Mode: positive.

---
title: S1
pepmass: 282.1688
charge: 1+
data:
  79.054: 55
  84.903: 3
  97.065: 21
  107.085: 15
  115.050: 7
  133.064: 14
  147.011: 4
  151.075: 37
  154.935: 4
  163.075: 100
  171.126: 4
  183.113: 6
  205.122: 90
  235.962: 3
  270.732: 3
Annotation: Ion C15H24NO4+, likely [M+NH4]+ of C15H20O4; structure open. Confidence 0.87. tR 211 s.
Peak formulas, by exact mass: 205.122 = C13H17O2+ (loss of C2H7NO2) | 163.075 = C10H11O2+ | 151.075 = C9H11O2+ | 133.064 = C9H9O+ | 107.085 = C8H11+ | 97.065 = C6H9O+ | 79.054 = C6H7+

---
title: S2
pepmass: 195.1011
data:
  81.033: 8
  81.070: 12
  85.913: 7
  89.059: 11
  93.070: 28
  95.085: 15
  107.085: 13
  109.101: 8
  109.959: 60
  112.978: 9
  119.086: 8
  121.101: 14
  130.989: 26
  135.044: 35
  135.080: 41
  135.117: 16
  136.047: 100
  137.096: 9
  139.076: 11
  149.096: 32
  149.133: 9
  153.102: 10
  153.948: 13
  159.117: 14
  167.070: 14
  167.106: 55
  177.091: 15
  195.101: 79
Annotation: Ion C11H15O3+, likely [M+H]+ of C11H14O3; structure open. Confidence 0.86. tR 211 s.
Peak formulas, by exact mass: 195.101 = C11H15O3+ precursor | 177.091 = C11H13O2+ (loss of H2O) | 167.106 = C10H15O2+ (loss of CO) | 167.070 = C9H11O3+ (loss of C2H4) | 149.096 = C10H13O+ (loss of CH2O2) | 139.076 = C8H11O2+ (loss of C3H4O) | 137.096 = C9H13O+ (loss of C2H2O2) | 135.080 = C9H11O+ (loss of C2H4O2) | 135.044 = C8H7O2+ (loss of C3H8O) | 121.101 = C9H13+ (loss of C2H2O3) | 119.086 = C9H11+ (loss of C2H4O3) | 109.101 = C8H13+ (loss of C3H2O3) | 107.085 = C8H11+ (loss of C3H4O3) | 95.085 = C7H11+ | 93.070 = C7H9+ | 81.070 = C6H9+ | 81.033 = C5H5O+

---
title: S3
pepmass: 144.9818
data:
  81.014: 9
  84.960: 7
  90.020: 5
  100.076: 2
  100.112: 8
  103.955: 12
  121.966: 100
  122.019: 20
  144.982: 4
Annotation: Reads as inorganic or metal-containing ion. Confidence 0.80. tR 215 s.

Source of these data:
Source: Homo sapiens
MS platform: Q Exactive
Method: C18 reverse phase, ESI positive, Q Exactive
Extract: methanol-water (1:1)
Material: tooth powder
Clinical group: no disease reported
Title: phase2 1000 teeth
MassIVE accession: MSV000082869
